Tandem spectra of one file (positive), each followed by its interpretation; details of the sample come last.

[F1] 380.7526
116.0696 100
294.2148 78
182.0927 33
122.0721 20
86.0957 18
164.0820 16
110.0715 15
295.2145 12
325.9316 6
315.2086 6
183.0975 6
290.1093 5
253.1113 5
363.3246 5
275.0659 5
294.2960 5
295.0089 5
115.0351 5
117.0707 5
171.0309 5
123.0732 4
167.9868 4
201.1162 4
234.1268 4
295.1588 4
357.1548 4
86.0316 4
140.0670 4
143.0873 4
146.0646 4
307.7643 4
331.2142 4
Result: Small ions: 116.0696 C5H10NO2+, 86.0957 C5H12N+. Often a marker: 86.0957 (leucine or isoleucine immonium); isomers are possible. RT = 193 s

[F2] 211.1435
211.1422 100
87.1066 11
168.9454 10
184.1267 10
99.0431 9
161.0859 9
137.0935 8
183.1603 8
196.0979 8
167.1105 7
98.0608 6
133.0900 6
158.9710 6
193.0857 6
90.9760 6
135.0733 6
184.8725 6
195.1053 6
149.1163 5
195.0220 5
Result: Ion formula C11H19N2O2+; adduct and structure open. A better scan would help confirm this. RT = 193 s

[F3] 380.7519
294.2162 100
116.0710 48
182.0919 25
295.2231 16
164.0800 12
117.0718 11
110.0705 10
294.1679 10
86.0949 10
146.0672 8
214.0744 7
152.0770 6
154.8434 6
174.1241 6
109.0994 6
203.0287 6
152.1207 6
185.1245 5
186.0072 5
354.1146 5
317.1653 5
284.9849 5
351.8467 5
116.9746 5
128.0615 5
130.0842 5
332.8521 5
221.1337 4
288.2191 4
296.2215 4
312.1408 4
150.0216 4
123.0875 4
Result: Small ions: 116.0710 C5H10NO2+, 86.0949 C5H12N+. RT = 193 s

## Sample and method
Study organism: Homo sapiens
Instrument: maXis
Material: culture supernatant
Strain: Gardnerella vaginalis JCP8522
Method: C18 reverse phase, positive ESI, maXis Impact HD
Setting: anaerobic
Medium: tryptic soy broth
Extract: SPE, 100% methanol elution
Study: HMP cultures full set
